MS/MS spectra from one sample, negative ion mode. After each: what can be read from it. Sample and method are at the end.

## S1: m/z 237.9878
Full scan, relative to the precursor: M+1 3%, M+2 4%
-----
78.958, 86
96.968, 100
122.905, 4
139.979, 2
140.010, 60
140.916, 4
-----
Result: Likely inorganic or metal-containing ion. Retention time: 541 s. Collision energy 35.

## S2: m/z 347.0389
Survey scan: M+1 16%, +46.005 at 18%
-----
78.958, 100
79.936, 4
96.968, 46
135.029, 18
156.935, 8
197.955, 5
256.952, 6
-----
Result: Tentative composition C10H12N4O8P-. This scan alone may not settle the call. Retention time: 543 s. Collision energy 35.

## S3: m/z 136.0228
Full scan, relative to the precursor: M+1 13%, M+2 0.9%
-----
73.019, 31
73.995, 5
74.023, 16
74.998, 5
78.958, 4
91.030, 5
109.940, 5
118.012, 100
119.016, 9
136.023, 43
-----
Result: Losses from the precursor: H2O to 118.012. Retention time: 543 s. Collision energy 35.

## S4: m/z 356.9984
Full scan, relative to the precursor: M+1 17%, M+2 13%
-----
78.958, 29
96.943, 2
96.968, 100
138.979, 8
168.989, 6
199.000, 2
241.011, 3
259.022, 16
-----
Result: Ion formula C6H15O13P2-; adduct and structure open. This ion alone may not settle the call. Some main peaks are unassigned, so the spectrum may be mixed. Retention time: 544 s. Collision energy 35.

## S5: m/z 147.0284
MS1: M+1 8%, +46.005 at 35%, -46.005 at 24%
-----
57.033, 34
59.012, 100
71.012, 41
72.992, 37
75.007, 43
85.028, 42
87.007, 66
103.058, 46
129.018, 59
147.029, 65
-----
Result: Losses from the precursor: H2O to 129.018, C2H4O2 to 87.007. Retention time: 546 s. Collision energy 35.

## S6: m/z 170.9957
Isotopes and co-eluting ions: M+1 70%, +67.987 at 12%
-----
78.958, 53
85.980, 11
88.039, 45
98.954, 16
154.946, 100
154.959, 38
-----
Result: Likely inorganic or metal-containing ion. Retention time: 547 s. Collision energy 35.

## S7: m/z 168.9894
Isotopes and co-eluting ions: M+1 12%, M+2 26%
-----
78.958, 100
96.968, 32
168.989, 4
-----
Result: Ion formula C3H6O6P-; adduct and structure open. Retention time: 550 s. Collision energy 35.

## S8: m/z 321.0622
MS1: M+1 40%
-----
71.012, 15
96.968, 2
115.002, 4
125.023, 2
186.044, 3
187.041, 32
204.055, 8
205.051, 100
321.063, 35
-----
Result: Ranked ion formulas (unconfirmed): C16H9N4O4- (85% of fragment height). Top candidate: [M-H]- of C16H10N4O4. Retention time: 550 s. Collision energy 35.

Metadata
Organism: Mus musculus
MS platform: Thermo Q Exactive Orbitrap
Study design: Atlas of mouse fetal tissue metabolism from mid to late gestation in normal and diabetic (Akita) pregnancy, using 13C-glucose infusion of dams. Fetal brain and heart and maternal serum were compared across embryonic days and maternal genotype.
Time: embryonic day 15
Treatment: 13C-glucose infusion of dam for 3 hours
Genotype: wild type dam
Material: fetal brain
Health: normal pregnancy (euglycemic)
Title: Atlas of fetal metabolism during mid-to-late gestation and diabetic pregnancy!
